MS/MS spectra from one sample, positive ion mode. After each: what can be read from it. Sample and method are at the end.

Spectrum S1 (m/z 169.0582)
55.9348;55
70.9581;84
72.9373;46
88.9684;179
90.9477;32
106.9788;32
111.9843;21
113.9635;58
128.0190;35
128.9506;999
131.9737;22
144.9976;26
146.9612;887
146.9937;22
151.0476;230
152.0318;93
Composition C5H10N2NaO3+; not identified further. This ion alone may not settle the call. Much of the strong signal is not assigned to this ion. Observed at 0.3 min.

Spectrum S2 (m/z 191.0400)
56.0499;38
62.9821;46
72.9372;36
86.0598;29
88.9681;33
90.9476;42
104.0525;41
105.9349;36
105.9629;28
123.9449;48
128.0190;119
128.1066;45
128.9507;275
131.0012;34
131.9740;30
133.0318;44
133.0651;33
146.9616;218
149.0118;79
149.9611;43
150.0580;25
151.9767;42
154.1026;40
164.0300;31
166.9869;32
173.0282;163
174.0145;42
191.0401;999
Neutral losses: NH3 to 174.0145, HCN to 164.0300. No formula scored well. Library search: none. Observed at 0.3 min.

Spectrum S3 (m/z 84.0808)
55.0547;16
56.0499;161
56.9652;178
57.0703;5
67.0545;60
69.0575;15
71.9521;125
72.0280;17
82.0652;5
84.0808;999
Composition C5H10N+; not identified further. Observed at 0.2 min.

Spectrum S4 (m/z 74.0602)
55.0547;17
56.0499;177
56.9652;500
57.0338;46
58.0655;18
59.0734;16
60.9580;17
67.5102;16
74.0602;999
Likely formula C3H7NO ([M+H]+, ion C3H8NO+). Observed at 0.4 min.

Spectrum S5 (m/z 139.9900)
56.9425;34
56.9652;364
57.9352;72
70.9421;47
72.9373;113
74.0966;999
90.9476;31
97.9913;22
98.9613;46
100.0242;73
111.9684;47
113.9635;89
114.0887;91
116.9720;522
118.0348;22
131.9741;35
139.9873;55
Reads as inorganic or metal-containing ion. Estimated probability 0.80. Observed at 0.4 min.

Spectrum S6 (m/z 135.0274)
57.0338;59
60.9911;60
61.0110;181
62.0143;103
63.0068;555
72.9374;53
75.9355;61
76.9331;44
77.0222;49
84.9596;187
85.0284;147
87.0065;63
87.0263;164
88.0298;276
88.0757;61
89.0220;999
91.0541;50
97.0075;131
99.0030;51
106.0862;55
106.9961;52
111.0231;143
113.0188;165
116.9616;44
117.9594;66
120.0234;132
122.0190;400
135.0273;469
Neutral losses: CH2O2 to 89.0220. No formula scored well. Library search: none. Observed at 0.4 min.

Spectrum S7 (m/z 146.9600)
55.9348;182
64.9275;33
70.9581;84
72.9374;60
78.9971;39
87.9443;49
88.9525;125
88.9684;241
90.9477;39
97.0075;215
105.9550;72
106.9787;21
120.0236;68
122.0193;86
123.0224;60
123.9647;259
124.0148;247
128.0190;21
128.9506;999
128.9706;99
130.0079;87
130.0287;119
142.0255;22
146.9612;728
Reads as inorganic or metal-containing ion. Estimated probability 0.80. Observed at 0.2 min.

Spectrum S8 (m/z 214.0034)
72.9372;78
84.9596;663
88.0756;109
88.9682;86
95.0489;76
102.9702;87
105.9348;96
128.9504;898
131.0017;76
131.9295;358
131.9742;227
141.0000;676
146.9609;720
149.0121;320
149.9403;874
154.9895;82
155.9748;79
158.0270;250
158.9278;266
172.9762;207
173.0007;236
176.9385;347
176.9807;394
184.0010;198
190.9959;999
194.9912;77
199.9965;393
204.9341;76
Reads as inorganic or metal-containing ion. Estimated probability 0.80. Observed at 0.3 min.

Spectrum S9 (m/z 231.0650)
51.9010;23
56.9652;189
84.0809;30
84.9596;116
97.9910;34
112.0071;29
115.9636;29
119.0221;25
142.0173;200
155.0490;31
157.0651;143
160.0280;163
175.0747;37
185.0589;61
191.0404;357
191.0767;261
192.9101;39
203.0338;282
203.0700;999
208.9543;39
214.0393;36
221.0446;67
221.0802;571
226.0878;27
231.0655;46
Ion formula probably C13H11O4+. Much of the strong signal is not assigned to this ion. Observed at 0.3 min.

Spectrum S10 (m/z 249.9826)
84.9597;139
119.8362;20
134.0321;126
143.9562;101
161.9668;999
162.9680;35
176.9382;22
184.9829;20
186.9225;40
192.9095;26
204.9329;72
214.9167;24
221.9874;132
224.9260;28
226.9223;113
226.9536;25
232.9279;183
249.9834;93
Reads as inorganic or metal-containing ion. Estimated probability 0.80. Observed at 0.4 min.

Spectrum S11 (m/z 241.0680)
64.8832;55
84.9600;100
159.0651;410 "C7H11O4+ loss of C2H3NaO2"
181.0465;999 "C7H10NaO4+ loss of C2H4O2"
210.7675;72
241.0673;710 "precursor"
[M+Na]+ of C9H14O6; best candidate, uncertain: triacetin, CC(=O)OCC(COC(C)=O)OC(C)=O. Estimated probability 0.60. Observed at 0.6 min.
Structure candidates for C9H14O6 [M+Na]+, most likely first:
- triacetin, CC(=O)OCC(COC(C)=O)OC(C)=O (0.60)
- dimethyl 3-acetyloxypentanedioate, COC(=O)CC(CC(=O)OC)OC(C)=O (0.05)
- not listed (0.35)

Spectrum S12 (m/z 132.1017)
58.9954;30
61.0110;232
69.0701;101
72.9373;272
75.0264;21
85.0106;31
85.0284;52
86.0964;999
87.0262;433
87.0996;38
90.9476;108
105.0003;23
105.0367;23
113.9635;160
Likely formula C6H13NO2 ([M+H]+, ion C6H14NO2+). Much of the strong signal is not assigned to this ion. Observed at 0.3 min.

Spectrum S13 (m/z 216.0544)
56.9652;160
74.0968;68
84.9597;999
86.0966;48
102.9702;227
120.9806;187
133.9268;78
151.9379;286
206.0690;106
Likely calcium adduct ion: CaC7H14NO4+. Estimated probability 0.83. Observed at 0.5 min.

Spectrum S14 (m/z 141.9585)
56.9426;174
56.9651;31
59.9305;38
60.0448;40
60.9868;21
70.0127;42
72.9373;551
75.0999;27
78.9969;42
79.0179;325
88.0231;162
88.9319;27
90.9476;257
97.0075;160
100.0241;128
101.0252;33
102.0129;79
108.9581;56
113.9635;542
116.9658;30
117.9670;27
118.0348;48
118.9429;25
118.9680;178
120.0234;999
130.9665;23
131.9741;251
Reads as inorganic or metal-containing ion. A better scan would help confirm this. Estimated probability 0.78. Observed at 0.3 min.

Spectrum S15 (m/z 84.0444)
53.0027;16
55.0546;14
56.0499;593 "C3H6N+ loss of CO"
56.9652;290
67.0545;43
71.9521;195
84.0444;999 "precursor"
Likely formula C4H5NO ([M+H]+, ion C4H6NO+). A better scan would help confirm this. Estimated probability 0.75. Observed at 0.3 min.

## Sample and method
Source given for the study: food fermentation metagenome
Mass spectrometer: Q Exactive
Preparation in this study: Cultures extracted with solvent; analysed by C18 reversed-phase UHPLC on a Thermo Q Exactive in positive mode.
Method: C18 RP-UHPLC positive, Q Exactive
Dataset: cheese cultures - Jan 2018
Repository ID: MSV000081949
